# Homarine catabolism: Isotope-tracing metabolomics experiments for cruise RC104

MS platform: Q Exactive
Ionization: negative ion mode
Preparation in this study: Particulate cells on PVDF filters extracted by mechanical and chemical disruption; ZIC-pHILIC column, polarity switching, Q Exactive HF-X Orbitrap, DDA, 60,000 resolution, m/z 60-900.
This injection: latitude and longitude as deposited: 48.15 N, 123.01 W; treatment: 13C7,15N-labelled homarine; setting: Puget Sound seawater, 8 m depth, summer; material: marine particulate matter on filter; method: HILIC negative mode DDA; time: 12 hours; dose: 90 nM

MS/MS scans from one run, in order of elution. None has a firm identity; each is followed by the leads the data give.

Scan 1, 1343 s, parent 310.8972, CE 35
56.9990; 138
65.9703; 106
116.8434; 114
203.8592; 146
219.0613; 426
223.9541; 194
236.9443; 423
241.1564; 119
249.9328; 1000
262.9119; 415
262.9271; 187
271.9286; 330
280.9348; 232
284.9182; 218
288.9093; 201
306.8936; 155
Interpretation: Likely inorganic or metal-containing ion. Confidence 0.65.

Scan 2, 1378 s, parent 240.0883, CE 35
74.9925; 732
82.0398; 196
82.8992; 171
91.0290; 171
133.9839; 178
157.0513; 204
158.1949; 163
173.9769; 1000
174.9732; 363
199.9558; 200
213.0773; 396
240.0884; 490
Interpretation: Precursor loses HCN to 213.0773. Low-mass fragments fit 157.0513 C7H9O4-.

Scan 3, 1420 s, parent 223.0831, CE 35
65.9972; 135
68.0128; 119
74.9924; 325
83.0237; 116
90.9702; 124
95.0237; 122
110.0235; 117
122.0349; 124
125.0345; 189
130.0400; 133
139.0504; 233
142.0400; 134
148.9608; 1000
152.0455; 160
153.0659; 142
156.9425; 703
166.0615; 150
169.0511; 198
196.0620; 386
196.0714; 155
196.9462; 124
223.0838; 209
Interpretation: No annotation. The spectrum may be mixed.

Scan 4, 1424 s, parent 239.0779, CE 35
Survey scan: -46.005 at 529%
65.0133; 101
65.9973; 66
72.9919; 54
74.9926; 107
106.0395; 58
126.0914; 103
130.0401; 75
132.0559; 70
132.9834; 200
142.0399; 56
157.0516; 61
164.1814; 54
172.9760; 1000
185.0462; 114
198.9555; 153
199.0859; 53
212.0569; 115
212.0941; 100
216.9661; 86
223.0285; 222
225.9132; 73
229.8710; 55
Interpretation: Tentative composition C9H11N4O4-. Another ion of the same compound would help confirm this. Some main peaks are unassigned, so the spectrum may be mixed.

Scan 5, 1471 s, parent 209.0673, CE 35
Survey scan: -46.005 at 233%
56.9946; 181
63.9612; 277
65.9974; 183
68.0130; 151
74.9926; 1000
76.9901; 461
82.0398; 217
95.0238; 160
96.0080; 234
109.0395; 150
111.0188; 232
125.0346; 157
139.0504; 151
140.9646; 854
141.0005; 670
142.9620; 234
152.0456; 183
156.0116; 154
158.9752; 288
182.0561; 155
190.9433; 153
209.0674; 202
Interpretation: Precursor loses HCN to 182.0561.

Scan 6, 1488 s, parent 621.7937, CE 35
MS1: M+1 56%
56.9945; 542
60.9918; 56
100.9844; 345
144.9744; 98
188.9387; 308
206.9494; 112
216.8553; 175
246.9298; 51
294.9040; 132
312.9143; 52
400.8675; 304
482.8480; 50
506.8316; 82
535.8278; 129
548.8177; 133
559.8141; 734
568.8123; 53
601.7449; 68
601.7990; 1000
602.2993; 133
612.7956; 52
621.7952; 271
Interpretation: Likely inorganic or metal-containing ion. Confidence 0.80.

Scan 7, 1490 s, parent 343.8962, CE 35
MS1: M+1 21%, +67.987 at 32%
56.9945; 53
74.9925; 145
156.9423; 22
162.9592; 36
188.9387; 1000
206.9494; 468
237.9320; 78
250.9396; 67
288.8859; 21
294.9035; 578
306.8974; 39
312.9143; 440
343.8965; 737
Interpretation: Likely inorganic or metal-containing ion. Confidence 0.80.
